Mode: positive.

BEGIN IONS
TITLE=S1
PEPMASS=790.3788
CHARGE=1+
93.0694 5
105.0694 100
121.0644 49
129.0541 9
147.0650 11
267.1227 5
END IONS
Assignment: Low-mass fragments fit 147.0650 C6H11O4+, 129.0541 C6H9O3+, 121.0644 C8H9O+, 105.0694 C8H9+, 93.0694 C7H9+. Formula: undetermined. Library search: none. RT = 13.5 min

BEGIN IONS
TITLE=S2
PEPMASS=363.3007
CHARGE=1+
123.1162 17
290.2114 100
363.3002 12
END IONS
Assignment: C22H39N2O2+; most likely C22H38N2O2 as [M+H]+. No structure assigned. RT = 13.1 min.
Ranked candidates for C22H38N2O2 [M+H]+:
  CCOC(=O)C(CCN(CC)CC)(CCN(CC)CC)c1ccccc1, p=0.35
  not listed, p=0.65
Peak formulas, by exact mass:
  363.3002: C22H39N2O2+ (precursor)
  290.2114: C18H28NO2+ loss of C4H11N
  123.1162: C9H15+

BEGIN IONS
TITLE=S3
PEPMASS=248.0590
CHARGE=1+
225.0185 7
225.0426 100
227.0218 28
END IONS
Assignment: Reads as siloxane background ion. RT = 13.3 min

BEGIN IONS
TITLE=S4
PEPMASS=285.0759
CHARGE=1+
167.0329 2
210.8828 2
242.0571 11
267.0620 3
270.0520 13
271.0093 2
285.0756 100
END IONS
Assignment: [M+H]+ of C16H12O5; a weak lead is Acacetin, COc1ccc(-c2cc(=O)c3c(O)cc(O)cc3o2)cc1 or something close to it. RT = 13.7 min.
Ranked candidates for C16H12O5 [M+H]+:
  Acacetin, COc1ccc(-c2cc(=O)c3c(O)cc(O)cc3o2)cc1, p=0.21
  Genkwanin, COc1cc(O)c2c(=O)cc(-c3ccc(O)cc3)oc2c1, p=0.08
  not listed, p=0.71
Peak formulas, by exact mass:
  285.0756: C16H13O5+ (precursor)
  270.0520: C15H10O5+•
  242.0571: C14H10O4+•
  167.0329: C8H7O4+

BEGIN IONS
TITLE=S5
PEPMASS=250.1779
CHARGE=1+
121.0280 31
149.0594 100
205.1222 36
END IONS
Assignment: Composition C13H25NNaO2+; not identified further. Another ion of the same compound would help confirm this. Some main peaks are unassigned, so the spectrum may be mixed. RT = 12.9 min

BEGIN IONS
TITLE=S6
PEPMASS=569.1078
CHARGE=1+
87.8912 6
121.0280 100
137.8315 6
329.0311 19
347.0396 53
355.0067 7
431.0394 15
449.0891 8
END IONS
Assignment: Ion formula probably C31H21O11+. RT = 13.7 min.
Ranked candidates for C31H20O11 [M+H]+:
  COc1cc(O)c2c(=O)cc(-c3cc(O)c(O)c(-c4c(O)cc(O)c5c(=O)cc(-c6ccc(O)cc6)oc45)c3)oc2c1, p=0.13
  not listed, p=0.87
Peak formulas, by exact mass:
  347.0396: C16H11O9+
  121.0280: C7H5O2+

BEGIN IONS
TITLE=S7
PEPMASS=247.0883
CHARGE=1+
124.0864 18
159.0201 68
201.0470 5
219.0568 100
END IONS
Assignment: [M+H]+ of C14H15O2P; best candidate, uncertain: ethyl diphenylphosphinate, CCOP(=O)(c1ccccc1)c1ccccc1. Likely class: Benzene and substituted derivatives. RT = 12.8 min.
Ranked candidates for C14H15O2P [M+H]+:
  ethyl diphenylphosphinate, CCOP(=O)(c1ccccc1)c1ccccc1, p=0.54
  not listed, p=0.46
Peak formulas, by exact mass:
  219.0568: C12H12O2P+ loss of C2H4

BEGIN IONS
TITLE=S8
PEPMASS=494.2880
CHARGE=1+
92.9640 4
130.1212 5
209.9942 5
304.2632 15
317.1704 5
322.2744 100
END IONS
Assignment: Ion formula probably C23H45NO8P+. Another ion of the same compound would help confirm this. RT = 13.8 min

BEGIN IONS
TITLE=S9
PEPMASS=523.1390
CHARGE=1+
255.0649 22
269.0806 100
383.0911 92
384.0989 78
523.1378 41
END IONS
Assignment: Ion formula probably C31H23O8+. RT = 13.1 min.
Peak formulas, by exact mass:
  523.1378: C31H23O8+ (precursor)
  384.0989: C24H16O5+•
  383.0911: C24H15O5+
  269.0806: C16H13O4+
  255.0649: C15H11O4+

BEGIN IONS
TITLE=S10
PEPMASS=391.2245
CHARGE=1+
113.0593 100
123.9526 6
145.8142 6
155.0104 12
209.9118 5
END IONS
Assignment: C19H36O6P+; most likely C19H35O6P as [M+H]+. No structure assigned. A better scan would help confirm this. RT = 13.6 min.
Peak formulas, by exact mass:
  155.0104: C3H8O5P+
  113.0593: C6H9O2+

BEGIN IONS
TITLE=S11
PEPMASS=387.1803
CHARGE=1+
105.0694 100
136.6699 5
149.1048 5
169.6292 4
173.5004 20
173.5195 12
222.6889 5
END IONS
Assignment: Ion formula probably C22H27O6+. RT = 13.6 min.
Ranked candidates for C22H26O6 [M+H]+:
  Cc1ccc(C2OC3COC(c4ccc(C)cc4)OC3C(C(O)CO)O2)cc1, p=0.47
  not listed, p=0.53
Peak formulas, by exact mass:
  105.0694: C8H9+

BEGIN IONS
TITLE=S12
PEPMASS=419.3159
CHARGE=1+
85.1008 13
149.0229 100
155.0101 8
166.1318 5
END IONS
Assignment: C26H43O4+; most likely C26H42O4 as [M+H]+. No structure assigned. Likely class: Benzene and substituted derivatives. RT = 14.0 min.
Ranked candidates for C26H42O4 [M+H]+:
  Diisononyl phthalate, CC(C)CCCCCCOC(=O)c1ccccc1C(=O)OCCCCCCC(C)C, p=0.30
  Dinonyl phthalate, CCCCCCCCCOC(=O)c1ccccc1C(=O)OCCCCCCCCC, p=0.06
  Octyl decyl phthalate, CCCCCCCCCCOC(=O)c1ccccc1C(=O)OCCCCCCCC, p=0.05
  not listed, p=0.59
Peak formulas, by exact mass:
  149.0229: C8H5O3+
  85.1008: C6H13+

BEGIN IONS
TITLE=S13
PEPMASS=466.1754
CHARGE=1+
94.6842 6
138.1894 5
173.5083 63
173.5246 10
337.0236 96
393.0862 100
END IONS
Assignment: Ion formula probably C19H34NO8P2+. Another ion of the same compound would help confirm this. RT = 13.6 min.
Peak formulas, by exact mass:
  393.0862: C15H23O8P2+ loss of C4H11N
  337.0236: C11H15O8P2+

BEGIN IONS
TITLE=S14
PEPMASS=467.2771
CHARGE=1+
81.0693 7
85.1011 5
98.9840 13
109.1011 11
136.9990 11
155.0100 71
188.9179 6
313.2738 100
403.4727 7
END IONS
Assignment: Composition C22H44O8P+; not identified further. Likely class: Glycerophospholipids. RT = 13.2 min.
Peak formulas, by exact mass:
  155.0100: C3H8O5P+
  136.9990: C3H6O4P+
  109.1011: C8H13+
  98.9840: H4O4P+
  85.1011: C6H13+
  81.0693: C6H9+

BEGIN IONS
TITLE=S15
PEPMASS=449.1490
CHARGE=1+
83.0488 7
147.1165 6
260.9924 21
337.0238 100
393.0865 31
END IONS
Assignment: C19H31O8P2+; most likely C19H30O8P2 as [M+H]+. No structure assigned. RT = 13.6 min

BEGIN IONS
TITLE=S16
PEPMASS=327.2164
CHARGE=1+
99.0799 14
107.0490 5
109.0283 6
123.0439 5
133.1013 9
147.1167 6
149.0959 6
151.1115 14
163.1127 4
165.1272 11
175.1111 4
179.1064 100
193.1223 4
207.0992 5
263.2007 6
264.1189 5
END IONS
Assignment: C18H31O5+; most likely C18H30O5 as [M+H]+. No structure assigned. RT = 13.7 min.
Peak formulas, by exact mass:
  263.2007: C17H27O2+ loss of CH2O2 + H2O
  193.1223: C12H17O2+
  179.1064: C11H15O2+
  175.1111: C12H15O+
  165.1272: C11H17O+
  151.1115: C10H15O+
  149.0959: C10H13O+
  147.1167: C11H15+
  133.1013: C10H13+
  123.0439: C7H7O2+
  109.0283: C6H5O2+
  107.0490: C7H7O+
  99.0799: C6H11O+

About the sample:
Species: Sorghum bicolor
Mass spectrometer: Orbitrap Fusion
Run details: strain: accession PI56; method: HSS T3 reversed-phase LC, positive ESI, Orbitrap Fusion; material: root
Study: Sorghum Root Metabolomics
